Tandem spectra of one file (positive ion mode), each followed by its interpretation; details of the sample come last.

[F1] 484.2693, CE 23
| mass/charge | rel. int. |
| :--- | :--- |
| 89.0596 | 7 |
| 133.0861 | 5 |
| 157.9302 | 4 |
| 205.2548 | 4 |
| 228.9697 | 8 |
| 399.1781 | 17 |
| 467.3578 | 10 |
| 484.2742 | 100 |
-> Unassigned. Eluted at 12.5 min.

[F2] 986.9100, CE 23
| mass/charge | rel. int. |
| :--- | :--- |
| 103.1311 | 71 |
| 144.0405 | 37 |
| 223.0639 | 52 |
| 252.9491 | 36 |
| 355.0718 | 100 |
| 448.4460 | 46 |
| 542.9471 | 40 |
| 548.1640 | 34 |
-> Tentative composition C63H120NO6+. Much of the strong signal is not assigned to this ion. Eluted at 12.5 min.

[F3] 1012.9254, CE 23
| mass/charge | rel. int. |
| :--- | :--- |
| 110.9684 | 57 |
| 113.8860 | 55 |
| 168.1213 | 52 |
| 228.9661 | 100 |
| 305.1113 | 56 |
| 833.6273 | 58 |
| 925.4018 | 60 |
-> Tentative composition C65H122NO6+. Much of the strong signal is not assigned to this ion. Eluted at 12.5 min.

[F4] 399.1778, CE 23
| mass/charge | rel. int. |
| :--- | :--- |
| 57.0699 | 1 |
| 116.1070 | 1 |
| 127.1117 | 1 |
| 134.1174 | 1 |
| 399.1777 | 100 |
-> Tentative composition C21H28NaO6+. This ion alone may not settle the call. Eluted at 12.5 min.

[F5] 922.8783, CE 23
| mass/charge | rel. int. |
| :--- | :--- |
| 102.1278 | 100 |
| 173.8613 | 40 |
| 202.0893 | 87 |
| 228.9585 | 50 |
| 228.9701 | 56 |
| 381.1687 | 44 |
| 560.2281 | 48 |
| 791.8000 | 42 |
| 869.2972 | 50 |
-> Tentative composition C58H116NO6+. Eluted at 12.5 min.

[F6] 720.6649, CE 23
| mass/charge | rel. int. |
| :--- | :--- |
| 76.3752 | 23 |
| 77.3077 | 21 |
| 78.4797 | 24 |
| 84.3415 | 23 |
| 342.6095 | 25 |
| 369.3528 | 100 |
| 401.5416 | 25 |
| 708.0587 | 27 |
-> Tentative composition C49H86NO2+. A better scan would help confirm this. Much of the strong signal is not assigned to this ion. Eluted at 12.6 min.

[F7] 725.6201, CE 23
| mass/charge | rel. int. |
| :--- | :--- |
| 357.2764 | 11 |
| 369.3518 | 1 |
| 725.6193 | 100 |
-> Peaks explained: 369.3518 C27H45+, 357.2764 C22H38NaO2+. Tentatively the lipid CE 22:3 (C49H82O2, [M+Na]+). Eluted at 12.6 min.

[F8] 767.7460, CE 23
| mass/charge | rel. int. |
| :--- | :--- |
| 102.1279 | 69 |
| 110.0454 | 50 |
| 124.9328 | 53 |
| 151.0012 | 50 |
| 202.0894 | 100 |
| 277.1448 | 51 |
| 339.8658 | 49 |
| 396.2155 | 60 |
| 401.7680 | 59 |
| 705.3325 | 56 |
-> Tentative composition C52H96NO2+. What was isolated is the M+1 isotope of that ion. Eluted at 12.6 min.

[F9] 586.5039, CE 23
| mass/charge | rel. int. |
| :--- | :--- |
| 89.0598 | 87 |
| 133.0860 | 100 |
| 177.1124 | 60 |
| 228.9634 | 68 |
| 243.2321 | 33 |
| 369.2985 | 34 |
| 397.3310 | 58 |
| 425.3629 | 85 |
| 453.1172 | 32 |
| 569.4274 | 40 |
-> Tentative composition C34H68NO6+. Eluted at 12.6 min.

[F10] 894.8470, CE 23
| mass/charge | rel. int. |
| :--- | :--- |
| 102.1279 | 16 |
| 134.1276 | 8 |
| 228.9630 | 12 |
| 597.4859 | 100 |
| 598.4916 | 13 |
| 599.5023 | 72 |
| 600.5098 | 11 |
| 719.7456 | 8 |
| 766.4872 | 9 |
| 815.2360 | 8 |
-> Tentative composition C56H112NO6+. Much of the strong signal is not assigned to this ion. Eluted at 12.6 min.

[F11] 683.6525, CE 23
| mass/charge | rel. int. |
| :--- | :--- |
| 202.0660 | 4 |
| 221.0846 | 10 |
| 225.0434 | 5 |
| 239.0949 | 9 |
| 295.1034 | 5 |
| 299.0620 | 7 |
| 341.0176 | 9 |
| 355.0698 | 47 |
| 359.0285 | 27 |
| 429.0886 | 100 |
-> Likely siloxane background ion. The spectrum may be mixed. Eluted at 12.6 min.

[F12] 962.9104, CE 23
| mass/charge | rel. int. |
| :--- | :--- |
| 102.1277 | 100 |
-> Tentative composition C61H120NO6+. A better scan would help confirm this. Eluted at 12.6 min.

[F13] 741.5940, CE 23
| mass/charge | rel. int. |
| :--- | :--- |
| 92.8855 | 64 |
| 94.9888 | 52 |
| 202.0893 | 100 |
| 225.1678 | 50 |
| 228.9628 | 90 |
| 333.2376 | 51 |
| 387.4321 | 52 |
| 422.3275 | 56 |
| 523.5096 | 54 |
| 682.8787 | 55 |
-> Tentative composition C49H82KO2+. This ion alone may not settle the call. Much of the strong signal is not assigned to this ion. Eluted at 12.6 min.

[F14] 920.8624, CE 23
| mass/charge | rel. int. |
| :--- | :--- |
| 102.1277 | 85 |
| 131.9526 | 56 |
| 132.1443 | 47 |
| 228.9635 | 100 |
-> Tentative composition C58H114NO6+. Much of the strong signal is not assigned to this ion. Eluted at 12.6 min.

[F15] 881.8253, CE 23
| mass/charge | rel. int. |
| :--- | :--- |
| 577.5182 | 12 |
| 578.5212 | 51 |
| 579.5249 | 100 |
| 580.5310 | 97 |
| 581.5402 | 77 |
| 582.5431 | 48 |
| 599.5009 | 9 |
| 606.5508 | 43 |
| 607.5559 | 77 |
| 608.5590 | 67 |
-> Tentative composition C54H109N2O6+. This ion alone may not settle the call. Eluted at 12.6 min.

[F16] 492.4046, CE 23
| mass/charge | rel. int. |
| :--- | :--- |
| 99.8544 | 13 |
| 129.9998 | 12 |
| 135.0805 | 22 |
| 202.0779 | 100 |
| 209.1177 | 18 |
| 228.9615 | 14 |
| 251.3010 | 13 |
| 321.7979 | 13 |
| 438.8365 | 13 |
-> Tentative composition C30H54NO4+. A better scan would help confirm this. Eluted at 12.6 min.

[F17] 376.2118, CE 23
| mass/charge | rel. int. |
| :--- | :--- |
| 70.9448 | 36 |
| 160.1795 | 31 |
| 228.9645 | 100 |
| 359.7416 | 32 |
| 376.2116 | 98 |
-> Tentative composition C21H30NO5+. A better scan would help confirm this. Much of the strong signal is not assigned to this ion. Eluted at 12.6 min.

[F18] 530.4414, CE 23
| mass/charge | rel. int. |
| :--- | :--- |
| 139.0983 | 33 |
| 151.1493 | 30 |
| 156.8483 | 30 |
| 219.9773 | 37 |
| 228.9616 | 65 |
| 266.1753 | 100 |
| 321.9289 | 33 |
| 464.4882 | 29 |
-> Ion formula C30H60NO6+; adduct and structure open. A better scan would help confirm this. Much of the strong signal is not assigned to this ion. Eluted at 12.7 min.

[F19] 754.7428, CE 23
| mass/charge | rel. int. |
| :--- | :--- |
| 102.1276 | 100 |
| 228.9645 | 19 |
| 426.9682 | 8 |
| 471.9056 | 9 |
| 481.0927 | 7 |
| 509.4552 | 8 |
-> Tentative composition C51H96NO2+. Eluted at 12.7 min.

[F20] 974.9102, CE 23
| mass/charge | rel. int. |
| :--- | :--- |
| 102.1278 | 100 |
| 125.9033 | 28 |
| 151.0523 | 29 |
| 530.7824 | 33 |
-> Tentative composition C62H120NO6+. Class: Glycerolipids. Eluted at 12.7 min.

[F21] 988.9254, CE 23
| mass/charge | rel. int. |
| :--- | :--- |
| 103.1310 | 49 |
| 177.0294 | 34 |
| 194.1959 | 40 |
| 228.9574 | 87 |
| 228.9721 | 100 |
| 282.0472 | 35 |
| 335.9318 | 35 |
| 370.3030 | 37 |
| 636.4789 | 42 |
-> Tentative composition C63H122NO6+. Much of the strong signal is not assigned to this ion. Eluted at 12.7 min.

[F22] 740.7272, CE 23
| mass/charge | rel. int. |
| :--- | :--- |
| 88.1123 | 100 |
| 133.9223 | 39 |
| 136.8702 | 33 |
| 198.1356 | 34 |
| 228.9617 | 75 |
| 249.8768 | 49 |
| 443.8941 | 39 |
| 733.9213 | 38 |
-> Tentative composition C50H94NO2+. Much of the strong signal is not assigned to this ion. Eluted at 12.7 min.

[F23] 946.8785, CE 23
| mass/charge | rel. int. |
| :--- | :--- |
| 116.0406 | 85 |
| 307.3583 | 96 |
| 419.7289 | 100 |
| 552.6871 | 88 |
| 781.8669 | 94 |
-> Tentative composition C60H116NO6+. Eluted at 12.7 min.

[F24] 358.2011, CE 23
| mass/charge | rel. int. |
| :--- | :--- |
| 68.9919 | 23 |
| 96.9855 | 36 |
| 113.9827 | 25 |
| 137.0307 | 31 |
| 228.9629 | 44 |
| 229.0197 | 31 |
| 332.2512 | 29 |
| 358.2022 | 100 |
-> Tentative composition C21H28NO4+. A better scan would help confirm this. Eluted at 12.7 min.

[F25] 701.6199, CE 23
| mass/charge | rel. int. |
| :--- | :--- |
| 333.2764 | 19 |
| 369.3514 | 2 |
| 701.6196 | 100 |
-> Tentatively the lipid CE 20:1 (C47H82O2, [M+Na]+). Eluted at 12.8 min.

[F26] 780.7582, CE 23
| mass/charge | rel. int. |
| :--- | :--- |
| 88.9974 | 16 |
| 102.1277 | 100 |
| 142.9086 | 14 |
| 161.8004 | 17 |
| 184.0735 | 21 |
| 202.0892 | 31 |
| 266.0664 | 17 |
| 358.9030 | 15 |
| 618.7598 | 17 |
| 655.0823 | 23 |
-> Tentative composition C53H98NO2+. Much of the strong signal is not assigned to this ion. Eluted at 12.8 min.

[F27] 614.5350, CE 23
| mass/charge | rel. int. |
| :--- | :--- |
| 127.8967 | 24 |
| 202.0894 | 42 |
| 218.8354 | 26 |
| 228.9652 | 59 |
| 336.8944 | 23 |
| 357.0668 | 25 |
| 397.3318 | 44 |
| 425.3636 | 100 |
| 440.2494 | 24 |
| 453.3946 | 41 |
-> Fragments: 425.3636 C26H49O4+, 397.3318 C24H45O4+. Likely formula C36H68O6 ([M+NH4]+, ion C36H72NO6+). Much of the strong signal is not assigned to this ion. Eluted at 12.8 min.

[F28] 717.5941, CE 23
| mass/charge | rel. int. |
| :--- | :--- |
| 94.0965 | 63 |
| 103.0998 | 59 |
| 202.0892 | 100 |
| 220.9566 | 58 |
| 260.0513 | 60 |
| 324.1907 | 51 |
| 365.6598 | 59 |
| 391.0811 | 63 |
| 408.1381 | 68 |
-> Tentative composition C47H82KO2+. This ion alone may not settle the call. Much of the strong signal is not assigned to this ion. Eluted at 12.8 min.

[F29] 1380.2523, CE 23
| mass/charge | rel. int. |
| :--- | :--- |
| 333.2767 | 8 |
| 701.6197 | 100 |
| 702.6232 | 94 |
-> Tentative composition C94H164NaO4+. This ion alone may not settle the call. Much of the strong signal is not assigned to this ion. Eluted at 12.8 min.

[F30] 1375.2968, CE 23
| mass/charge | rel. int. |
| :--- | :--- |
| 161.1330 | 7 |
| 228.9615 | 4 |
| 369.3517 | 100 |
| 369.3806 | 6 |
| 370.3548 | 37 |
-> Tentatively the lipid CE 20:1 (C47H82O2, [2M+NH4]+). This ion alone may not settle the call. Eluted at 12.8 min.

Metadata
Sample origin: Homo sapiens
MS platform: Thermo Orbitrap Exploris 240
Study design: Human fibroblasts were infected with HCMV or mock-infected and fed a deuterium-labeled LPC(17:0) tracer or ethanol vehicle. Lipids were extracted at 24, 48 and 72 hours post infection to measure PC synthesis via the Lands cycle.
Time: 48 hours post infection
Treatment: HCMV infection (TB40/E-GFP)
Strain: HFF-hTERT fibroblasts
Material: cultured fibroblast cells
Data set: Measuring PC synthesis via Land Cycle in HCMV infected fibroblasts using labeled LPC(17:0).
